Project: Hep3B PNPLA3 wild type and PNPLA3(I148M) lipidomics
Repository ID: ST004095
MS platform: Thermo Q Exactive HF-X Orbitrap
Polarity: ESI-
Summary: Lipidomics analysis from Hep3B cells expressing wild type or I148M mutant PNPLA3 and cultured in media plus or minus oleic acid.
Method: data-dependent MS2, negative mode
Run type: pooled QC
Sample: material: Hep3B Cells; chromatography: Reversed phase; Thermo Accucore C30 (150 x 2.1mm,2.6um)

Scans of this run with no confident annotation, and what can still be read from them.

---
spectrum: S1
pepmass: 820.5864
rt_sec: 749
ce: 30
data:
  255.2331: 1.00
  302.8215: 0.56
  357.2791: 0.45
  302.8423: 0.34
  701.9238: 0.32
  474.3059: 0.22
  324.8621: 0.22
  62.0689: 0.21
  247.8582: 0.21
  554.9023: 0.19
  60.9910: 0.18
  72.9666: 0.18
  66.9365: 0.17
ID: Ion formula probably C47H83NO8P-. Another ion of the same compound would help confirm this. Some main peaks are unassigned, so the spectrum may be mixed.

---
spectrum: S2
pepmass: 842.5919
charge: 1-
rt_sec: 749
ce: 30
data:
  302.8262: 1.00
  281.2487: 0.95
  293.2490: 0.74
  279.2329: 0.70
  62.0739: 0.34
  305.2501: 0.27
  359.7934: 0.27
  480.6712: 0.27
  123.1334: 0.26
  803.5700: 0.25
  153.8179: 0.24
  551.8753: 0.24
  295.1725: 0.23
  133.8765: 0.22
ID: Ion formula probably C46H85NO10P-.

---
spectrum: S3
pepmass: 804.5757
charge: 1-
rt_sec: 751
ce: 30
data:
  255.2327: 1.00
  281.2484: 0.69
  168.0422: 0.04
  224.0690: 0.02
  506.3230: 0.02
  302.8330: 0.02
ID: Likely the lipid PC 34:1 (C42H82NO8P, [M+HCOO]-). Estimated probability 0.89.
Peak formulas, by exact mass: 255.2327 C16H31O2-; 281.2484 C18H33O2-

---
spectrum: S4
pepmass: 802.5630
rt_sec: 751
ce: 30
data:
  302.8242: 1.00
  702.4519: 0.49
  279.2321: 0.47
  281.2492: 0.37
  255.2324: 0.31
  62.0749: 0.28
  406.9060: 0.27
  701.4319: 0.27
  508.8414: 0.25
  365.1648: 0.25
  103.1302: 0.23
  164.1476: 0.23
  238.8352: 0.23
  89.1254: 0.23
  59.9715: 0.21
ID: Ion formula probably C43H81NO10P-. A better scan would help confirm this. Some main peaks are unassigned, so the spectrum may be mixed.

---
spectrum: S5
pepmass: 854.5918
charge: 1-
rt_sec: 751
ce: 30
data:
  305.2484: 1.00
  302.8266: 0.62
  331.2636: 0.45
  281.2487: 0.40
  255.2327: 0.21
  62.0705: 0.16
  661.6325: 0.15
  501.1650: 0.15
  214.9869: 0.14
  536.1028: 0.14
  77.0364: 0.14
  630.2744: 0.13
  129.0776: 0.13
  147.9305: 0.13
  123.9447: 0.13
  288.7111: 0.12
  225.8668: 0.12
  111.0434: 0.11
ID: Ion formula probably C47H85NO10P-.

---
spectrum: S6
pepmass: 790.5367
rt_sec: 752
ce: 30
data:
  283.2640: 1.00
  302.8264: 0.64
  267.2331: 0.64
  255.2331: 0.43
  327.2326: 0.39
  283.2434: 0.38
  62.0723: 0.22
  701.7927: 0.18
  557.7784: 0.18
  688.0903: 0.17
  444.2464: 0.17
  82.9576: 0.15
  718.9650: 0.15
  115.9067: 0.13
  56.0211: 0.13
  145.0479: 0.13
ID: C45H77NO8P-; most likely C45H78NO8P as [M-H]-. No structure assigned. Class: Glycerophospholipids. A better scan would help confirm this. Estimated probability 0.83.
Peak formulas, by exact mass: 255.2331 C16H31O2-; 267.2331 C17H31O2-; 283.2434 C21H31-; 283.2640 C18H35O2-; 327.2326 C22H31O2-

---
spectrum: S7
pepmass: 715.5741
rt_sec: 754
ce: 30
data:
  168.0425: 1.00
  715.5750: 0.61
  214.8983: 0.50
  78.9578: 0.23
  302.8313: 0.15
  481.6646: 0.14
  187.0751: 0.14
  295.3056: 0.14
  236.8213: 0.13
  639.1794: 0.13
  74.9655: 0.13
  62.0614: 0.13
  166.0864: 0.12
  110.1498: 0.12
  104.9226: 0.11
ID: Composition C40H80N2O6P-; not identified further. Another ion of the same compound would help confirm this.

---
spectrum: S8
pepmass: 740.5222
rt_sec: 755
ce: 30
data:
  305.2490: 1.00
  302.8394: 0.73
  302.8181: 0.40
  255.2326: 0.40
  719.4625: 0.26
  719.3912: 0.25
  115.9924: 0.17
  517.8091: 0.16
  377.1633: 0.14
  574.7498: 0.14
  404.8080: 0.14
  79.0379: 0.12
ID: Composition C39H76NNaO8P-; not identified further. Another ion of the same compound would help confirm this. Some main peaks are unassigned, so the spectrum may be mixed.

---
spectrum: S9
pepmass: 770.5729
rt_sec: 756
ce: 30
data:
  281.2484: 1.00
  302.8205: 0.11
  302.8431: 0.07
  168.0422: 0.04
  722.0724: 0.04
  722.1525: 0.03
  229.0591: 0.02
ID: Likely the lipid PE 38:2 (C43H82NO8P, [M-H]-). A better scan would help confirm this. Estimated probability 0.77.
Peak formulas, by exact mass: 281.2484 C18H33O2-

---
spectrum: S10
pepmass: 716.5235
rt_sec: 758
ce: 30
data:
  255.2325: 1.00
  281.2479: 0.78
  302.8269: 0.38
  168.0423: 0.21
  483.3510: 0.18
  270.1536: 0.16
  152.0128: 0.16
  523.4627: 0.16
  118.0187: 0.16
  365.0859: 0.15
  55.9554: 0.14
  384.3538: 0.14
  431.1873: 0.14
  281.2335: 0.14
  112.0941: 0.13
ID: Likely the lipid PE 34:1 (C39H76NO8P, [M-H]-). Estimated probability 0.77.
Peak formulas, by exact mass: 168.0423 C4H11NO4P-; 255.2325 C16H31O2-; 281.2479 C18H33O2-

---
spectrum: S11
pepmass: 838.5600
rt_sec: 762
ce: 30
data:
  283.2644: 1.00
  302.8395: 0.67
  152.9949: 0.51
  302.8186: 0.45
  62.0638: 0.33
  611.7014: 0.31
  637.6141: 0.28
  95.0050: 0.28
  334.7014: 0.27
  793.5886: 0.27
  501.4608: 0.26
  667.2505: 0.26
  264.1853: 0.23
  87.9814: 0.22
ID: Ion formula probably C44H82NNaO10P-. Another ion of the same compound would help confirm this.

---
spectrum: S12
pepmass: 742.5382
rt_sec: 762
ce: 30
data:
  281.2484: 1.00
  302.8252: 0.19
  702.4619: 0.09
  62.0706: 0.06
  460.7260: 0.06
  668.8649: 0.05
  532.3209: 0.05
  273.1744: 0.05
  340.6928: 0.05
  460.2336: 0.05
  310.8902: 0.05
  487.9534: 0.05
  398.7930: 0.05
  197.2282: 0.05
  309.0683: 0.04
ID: C41H77NO8P-; most likely C41H78NO8P as [M-H]-. No structure assigned. Class: Glycerophospholipids. Estimated probability 0.76.
Peak formulas, by exact mass: 197.2282 C14H29-; 281.2484 C18H33O2-

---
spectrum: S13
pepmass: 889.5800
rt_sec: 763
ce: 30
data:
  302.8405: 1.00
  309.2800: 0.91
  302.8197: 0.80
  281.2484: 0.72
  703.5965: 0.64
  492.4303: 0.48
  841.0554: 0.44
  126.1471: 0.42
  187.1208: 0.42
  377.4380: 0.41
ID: Ion formula probably C47H86O13P-. Some main peaks are unassigned, so the spectrum may be mixed.

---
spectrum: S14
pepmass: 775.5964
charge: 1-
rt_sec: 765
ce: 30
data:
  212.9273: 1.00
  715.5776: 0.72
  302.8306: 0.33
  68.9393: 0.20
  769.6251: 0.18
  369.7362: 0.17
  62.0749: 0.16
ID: Ion formula probably C42H84N2O8P-. Some main peaks are unassigned, so the spectrum may be mixed.

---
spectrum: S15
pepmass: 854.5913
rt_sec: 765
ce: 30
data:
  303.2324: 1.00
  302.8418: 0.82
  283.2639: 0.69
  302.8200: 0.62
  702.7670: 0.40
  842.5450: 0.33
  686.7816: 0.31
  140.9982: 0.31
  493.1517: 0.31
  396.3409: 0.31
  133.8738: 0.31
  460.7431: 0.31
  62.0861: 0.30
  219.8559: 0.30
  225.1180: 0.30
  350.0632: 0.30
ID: Likely the lipid PC 38:4 (C46H84NO8P, [M+HCOO]-). Some main peaks are unassigned, so the spectrum may be mixed.

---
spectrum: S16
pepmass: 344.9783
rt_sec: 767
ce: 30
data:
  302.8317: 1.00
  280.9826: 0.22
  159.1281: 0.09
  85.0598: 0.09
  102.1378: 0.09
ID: Likely inorganic or metal-containing ion. Estimated probability 0.65.

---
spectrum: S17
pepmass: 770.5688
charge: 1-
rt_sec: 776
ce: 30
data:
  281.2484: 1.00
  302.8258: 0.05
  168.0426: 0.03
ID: C43H81NO8P-; most likely C43H82NO8P as [M-H]-. No structure assigned. Class: Glycerophospholipids. Estimated probability 0.97.
Candidates for C43H82NO8P [M-H]-, with the chance of each: PE-NMe2(18:1(11Z)/18:1(9Z)), CCCCCCC=CCCCCCCCCCC(=O)OCC(COP(=O)(O)OCCN(C)C)OC(=O)CCCCCCCC=CCCCCCCCC (0.11); not listed (0.89)
Peak formulas, by exact mass: 281.2484 C18H33O2-

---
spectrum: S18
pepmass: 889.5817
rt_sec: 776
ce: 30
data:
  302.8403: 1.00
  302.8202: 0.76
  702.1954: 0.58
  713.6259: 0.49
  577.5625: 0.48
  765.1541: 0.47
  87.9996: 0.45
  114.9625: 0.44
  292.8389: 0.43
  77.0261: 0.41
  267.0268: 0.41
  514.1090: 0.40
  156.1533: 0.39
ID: Ion formula probably C47H86O13P-. A better scan would help confirm this. Some main peaks are unassigned, so the spectrum may be mixed.

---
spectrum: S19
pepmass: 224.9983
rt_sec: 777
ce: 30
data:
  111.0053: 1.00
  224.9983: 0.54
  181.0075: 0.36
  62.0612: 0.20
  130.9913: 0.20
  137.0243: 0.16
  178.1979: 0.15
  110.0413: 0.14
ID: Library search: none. No confident formula. Precursor loses CO2 to 181.0075.

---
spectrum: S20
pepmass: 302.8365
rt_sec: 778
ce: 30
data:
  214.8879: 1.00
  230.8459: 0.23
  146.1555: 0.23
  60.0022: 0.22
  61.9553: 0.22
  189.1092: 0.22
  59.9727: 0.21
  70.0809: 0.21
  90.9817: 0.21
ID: Likely inorganic or metal-containing ion. Estimated probability 0.65.

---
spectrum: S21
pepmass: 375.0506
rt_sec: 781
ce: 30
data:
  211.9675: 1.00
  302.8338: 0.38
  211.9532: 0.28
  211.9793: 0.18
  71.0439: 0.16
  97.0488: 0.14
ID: Likely inorganic or metal-containing ion. Estimated probability 0.65.

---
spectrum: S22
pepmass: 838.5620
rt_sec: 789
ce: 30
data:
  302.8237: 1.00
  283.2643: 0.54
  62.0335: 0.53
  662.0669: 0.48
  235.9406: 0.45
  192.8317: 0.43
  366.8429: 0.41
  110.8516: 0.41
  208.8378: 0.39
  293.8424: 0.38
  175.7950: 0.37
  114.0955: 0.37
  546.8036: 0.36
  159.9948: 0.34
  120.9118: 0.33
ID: Ion formula probably C46H81NO10P-. Another ion of the same compound would help confirm this. Some main peaks are unassigned, so the spectrum may be mixed.

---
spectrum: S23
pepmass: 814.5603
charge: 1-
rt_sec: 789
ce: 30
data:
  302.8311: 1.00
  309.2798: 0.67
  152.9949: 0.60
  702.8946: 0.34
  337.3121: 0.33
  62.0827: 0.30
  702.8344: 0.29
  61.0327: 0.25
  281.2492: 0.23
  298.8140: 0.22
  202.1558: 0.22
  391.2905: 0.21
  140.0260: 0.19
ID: Composition C44H81NO10P-; not identified further.

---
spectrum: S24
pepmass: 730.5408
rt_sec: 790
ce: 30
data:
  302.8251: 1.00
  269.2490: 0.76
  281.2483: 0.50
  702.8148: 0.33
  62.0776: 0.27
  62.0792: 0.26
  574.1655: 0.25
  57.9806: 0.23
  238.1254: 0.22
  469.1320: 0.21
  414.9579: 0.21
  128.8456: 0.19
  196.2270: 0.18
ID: Ion formula probably C40H77NO8P-. A better scan would help confirm this. Some main peaks are unassigned, so the spectrum may be mixed.

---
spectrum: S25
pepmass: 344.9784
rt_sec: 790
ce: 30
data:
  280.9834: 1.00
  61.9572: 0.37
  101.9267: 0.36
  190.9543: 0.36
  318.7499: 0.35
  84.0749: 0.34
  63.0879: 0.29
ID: Likely inorganic or metal-containing ion. Estimated probability 0.65.
